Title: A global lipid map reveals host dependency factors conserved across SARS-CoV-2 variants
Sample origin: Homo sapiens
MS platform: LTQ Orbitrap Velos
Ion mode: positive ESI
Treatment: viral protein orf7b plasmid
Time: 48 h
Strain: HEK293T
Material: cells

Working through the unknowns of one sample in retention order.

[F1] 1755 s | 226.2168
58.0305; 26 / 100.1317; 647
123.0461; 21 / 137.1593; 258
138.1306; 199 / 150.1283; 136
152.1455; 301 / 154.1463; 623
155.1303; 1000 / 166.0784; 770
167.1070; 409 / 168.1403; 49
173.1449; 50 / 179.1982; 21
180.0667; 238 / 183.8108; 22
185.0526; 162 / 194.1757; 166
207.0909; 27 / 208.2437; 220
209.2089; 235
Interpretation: Best ion formula, uncertain: C14H28NO+. Much of the strong signal is not assigned to this ion.

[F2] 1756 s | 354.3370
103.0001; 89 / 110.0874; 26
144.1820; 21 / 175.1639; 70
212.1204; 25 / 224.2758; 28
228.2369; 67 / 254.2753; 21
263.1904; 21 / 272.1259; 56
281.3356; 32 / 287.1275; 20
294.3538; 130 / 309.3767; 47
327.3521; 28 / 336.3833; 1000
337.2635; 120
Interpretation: Best ion formula, uncertain: C22H44NO2+. A better scan would help confirm this. Much of the strong signal is not assigned to this ion.

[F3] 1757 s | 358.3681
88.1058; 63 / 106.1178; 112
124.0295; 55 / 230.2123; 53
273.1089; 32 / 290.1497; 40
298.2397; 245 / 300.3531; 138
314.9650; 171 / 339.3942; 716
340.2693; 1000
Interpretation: Best ion formula, uncertain: C22H48NO2+. A better scan would help confirm this.

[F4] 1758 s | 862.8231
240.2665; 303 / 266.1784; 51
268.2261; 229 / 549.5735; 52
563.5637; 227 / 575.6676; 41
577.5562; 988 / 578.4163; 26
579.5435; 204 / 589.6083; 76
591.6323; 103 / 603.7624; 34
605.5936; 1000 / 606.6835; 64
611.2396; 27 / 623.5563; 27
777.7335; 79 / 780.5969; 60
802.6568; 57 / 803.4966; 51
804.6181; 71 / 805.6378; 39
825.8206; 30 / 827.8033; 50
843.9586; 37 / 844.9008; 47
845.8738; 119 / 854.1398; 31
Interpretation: Best ion formula, uncertain: C55H108NO5+.

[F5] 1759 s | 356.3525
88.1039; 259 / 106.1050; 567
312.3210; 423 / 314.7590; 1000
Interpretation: Ion formula C22H46NO2+; adduct and structure open.

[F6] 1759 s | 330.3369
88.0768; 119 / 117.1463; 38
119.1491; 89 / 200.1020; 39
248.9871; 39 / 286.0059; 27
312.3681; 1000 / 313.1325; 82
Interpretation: Best ion formula, uncertain: C20H44NO2+. Much of the strong signal is not assigned to this ion.

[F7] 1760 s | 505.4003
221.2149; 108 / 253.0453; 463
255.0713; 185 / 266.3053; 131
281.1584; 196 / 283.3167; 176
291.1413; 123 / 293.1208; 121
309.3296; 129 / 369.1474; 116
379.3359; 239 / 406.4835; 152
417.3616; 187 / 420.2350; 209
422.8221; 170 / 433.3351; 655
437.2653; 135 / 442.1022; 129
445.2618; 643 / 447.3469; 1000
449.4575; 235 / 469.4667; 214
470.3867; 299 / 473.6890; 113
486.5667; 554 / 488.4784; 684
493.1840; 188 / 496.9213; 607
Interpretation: Best ion formula, uncertain: C30H53N2O4+. A better scan would help confirm this. Much of the strong signal is not assigned to this ion.

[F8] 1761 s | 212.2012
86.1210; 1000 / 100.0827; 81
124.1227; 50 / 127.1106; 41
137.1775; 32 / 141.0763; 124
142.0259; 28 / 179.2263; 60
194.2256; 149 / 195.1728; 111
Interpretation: Best ion formula, uncertain: C13H26NO+. Much of the strong signal is not assigned to this ion.

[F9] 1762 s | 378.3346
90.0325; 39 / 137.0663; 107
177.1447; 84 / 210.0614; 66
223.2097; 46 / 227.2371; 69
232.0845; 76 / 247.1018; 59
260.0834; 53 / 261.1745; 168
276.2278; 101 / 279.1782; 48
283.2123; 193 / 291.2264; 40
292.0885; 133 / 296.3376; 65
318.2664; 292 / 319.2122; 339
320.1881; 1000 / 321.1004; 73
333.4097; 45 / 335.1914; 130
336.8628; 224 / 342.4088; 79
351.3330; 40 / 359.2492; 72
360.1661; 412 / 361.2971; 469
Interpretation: Best ion formula, uncertain: C22H45NNaO2+. This ion alone may not settle the call. Much of the strong signal is not assigned to this ion.

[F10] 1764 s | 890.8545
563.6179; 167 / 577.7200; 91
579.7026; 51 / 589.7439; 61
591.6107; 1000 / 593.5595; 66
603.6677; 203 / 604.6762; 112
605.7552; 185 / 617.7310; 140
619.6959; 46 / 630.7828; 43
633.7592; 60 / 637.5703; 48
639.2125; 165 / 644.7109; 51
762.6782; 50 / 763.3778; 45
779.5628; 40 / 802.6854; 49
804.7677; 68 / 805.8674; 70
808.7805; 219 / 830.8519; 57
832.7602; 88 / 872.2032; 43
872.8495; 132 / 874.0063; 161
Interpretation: C57H112NO5+; most likely C57H111NO5 as [M+H]+. No structure assigned.

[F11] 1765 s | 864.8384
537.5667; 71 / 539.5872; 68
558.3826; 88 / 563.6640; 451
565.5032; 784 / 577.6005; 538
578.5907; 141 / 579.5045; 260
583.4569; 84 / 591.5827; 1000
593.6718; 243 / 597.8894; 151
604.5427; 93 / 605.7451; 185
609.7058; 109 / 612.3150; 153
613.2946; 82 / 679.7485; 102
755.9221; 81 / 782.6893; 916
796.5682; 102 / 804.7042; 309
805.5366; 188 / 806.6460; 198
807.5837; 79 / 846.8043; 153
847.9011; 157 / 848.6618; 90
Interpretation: Best ion formula, uncertain: C55H110NO5+. A better scan would help confirm this.

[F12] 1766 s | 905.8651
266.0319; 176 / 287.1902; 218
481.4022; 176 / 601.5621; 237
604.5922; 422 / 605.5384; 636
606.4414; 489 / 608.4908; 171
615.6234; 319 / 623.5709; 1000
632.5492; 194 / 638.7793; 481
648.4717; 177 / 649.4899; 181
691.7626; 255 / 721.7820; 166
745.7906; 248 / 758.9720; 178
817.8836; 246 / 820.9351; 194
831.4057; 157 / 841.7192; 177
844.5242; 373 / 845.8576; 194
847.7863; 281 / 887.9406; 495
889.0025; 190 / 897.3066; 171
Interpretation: Best ion formula, uncertain: C57H113N2O5+. This ion alone may not settle the call.

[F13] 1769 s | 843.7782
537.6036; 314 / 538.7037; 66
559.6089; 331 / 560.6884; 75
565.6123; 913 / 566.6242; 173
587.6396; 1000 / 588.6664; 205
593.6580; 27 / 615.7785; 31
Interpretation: Best ion formula, uncertain: C53H104NaO5+. This ion alone may not settle the call.

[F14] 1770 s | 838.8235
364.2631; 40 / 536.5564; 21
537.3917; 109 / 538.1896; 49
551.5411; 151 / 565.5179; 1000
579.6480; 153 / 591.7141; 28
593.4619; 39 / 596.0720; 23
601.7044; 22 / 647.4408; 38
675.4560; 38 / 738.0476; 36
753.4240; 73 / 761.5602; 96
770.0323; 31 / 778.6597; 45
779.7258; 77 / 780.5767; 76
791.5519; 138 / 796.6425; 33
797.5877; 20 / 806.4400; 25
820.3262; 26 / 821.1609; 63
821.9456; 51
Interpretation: Best ion formula, uncertain: C53H108NO5+. Much of the strong signal is not assigned to this ion.

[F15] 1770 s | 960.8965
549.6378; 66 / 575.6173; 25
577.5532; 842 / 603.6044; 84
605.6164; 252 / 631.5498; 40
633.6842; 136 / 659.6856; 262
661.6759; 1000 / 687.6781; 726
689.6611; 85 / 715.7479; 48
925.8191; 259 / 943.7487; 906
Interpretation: Best ion formula, uncertain: C61H118NO6+.

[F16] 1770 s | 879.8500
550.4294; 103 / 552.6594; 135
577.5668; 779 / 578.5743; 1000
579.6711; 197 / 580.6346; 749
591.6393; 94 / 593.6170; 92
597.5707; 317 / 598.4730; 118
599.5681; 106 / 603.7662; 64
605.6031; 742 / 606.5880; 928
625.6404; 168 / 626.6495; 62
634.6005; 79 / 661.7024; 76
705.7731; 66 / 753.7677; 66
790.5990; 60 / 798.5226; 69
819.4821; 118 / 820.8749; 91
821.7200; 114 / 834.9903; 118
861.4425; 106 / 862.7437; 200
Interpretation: Best ion formula, uncertain: C55H111N2O5+. This ion alone may not settle the call.

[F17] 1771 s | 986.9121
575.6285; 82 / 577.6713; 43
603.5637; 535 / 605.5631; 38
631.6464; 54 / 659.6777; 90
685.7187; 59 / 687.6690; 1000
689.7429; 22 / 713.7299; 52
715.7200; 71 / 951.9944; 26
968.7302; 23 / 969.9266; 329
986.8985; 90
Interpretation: Best ion formula, uncertain: C63H120NO6+.

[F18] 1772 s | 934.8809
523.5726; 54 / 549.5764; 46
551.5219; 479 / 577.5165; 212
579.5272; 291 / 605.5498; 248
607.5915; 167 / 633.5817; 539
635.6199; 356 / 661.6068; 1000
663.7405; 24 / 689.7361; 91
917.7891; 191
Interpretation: Ion formula C59H116NO6+; adduct and structure open.

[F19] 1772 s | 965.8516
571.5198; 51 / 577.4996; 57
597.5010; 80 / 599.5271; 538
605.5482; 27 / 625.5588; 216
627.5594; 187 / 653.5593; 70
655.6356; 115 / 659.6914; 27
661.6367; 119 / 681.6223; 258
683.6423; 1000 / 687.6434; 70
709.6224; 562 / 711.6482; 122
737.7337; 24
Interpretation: Best ion formula, uncertain: C61H114NaO6+. A better scan would help confirm this.
